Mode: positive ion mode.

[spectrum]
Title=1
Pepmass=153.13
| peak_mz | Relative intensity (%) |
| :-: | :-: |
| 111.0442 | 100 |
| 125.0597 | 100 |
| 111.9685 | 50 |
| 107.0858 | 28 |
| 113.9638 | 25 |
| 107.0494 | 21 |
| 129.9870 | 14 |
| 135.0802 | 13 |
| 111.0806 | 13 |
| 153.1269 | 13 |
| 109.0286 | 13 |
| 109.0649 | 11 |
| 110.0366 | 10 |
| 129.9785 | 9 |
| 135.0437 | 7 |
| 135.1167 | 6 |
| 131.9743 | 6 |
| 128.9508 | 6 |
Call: Unknown. Observed at 0.5 min.

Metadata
The study covers: Homo sapiens, Felis catus
Mass spectrometer: qExactive
Method: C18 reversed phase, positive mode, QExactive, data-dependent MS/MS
Extract: 70% methanol swab extract
Project: Fermentation Festival Samples GNPS
MassIVE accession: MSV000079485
